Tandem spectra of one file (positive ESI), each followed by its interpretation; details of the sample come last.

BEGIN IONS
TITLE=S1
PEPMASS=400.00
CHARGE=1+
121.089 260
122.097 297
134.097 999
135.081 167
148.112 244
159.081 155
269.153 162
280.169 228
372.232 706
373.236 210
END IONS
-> Fragments with one fitting formula: 148.112 C10H14N+, 135.081 C9H11O+, 134.097 C9H12N+, 122.097 C8H12N+. RT 370 s.

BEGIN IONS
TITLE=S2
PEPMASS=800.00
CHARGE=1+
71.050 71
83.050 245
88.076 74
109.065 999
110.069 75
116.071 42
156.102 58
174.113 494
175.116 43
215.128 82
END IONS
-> Fragments with one fitting formula: 174.113 C8H16NO3+, 156.102 C8H14NO2+, 109.065 C7H9O+, 88.076 C4H10NO+, 83.050 C5H7O+, 71.050 C4H7O+. RT 371 s.

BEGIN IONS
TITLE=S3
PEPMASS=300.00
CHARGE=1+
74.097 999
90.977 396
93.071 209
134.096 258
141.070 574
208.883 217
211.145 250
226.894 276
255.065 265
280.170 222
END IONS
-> Fragments with one fitting formula: 93.071 C7H9+, 74.097 C4H12N+. RT 370 s.

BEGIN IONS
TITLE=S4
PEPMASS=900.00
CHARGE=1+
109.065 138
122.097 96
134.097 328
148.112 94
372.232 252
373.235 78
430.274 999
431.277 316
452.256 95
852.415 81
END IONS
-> Fragments with one fitting formula: 148.112 C10H14N+, 134.097 C9H12N+, 122.097 C8H12N+, 109.065 C7H9O+. RT 371 s.

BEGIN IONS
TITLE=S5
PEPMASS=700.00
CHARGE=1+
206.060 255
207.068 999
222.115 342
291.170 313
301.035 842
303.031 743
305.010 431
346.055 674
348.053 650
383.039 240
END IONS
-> No confident match or formula. RT 368 s.

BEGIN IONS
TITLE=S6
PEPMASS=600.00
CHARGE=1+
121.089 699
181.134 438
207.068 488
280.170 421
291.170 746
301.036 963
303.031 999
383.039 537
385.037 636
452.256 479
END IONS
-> Unassigned. RT 368 s.

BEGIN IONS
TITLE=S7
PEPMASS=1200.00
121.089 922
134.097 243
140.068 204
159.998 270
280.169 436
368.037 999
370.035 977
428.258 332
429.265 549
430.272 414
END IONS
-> Fragments with one fitting formula: 134.097 C9H12N+. RT 369 s.

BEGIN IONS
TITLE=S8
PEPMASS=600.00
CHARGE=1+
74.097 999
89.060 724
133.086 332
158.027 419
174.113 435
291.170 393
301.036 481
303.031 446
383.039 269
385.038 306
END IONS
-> Fragments with one fitting formula: 174.113 C8H16NO3+, 133.086 C6H13O3+, 89.060 C4H9O2+, 74.097 C4H12N+. Possible markers: 133.086 (polyethylene glycol unit), 89.060 (polyethylene glycol unit). RT 370 s.

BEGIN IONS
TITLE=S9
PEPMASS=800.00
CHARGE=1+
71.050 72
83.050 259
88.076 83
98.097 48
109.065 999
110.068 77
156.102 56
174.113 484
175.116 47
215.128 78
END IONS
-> Fragments with one fitting formula: 174.113 C8H16NO3+, 156.102 C8H14NO2+, 109.065 C7H9O+, 88.076 C4H10NO+, 83.050 C5H7O+, 71.050 C4H7O+. RT 369 s.

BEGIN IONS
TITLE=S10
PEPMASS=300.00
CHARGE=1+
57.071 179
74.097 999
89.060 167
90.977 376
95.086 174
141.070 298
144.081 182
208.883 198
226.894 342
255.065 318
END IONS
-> Fragments with one fitting formula: 95.086 C7H11+, 89.060 C4H9O2+, 74.097 C4H12N+. Possible markers: 89.060 (polyethylene glycol unit). RT 372 s.

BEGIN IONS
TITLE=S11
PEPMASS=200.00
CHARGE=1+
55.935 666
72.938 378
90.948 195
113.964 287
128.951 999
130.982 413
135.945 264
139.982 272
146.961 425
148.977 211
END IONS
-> Likely inorganic or metal-containing ion. RT 369 s.

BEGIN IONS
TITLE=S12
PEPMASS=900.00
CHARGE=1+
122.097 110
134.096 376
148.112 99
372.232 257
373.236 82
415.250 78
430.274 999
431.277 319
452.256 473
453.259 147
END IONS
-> Fragments with one fitting formula: 148.112 C10H14N+, 134.096 C9H12N+, 122.097 C8H12N+. RT 369 s.

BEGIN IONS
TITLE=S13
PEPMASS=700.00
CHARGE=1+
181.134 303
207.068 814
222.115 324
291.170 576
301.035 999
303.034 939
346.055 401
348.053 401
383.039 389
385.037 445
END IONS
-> No annotation. RT 370 s.

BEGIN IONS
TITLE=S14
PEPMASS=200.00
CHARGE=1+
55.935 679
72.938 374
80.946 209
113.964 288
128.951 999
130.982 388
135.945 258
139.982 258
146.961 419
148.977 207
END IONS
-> Likely inorganic or metal-containing ion. RT 372 s.

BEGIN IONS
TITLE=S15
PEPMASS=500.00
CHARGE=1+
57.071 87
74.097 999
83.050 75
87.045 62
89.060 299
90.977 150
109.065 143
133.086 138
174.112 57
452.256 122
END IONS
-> Fragments with one fitting formula: 174.112 C8H16NO3+, 133.086 C6H13O3+, 109.065 C7H9O+, 89.060 C4H9O2+, 87.045 C4H7O2+, 83.050 C5H7O+, 74.097 C4H12N+. Possible markers: 89.060 (polyethylene glycol unit). RT 372 s.

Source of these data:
MS platform: Q Exactive HF
Preparation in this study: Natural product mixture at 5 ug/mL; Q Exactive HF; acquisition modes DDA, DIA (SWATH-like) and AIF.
This injection: run type: standard; method: data-independent acquisition (DIA/SWATH), Q Exactive HF; dose: 5 ug/mL; material: mixture of natural product standards
Data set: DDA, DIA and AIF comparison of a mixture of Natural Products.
Tags: DDA MS/MS, DIA, AIF, Natural Products
MassIVE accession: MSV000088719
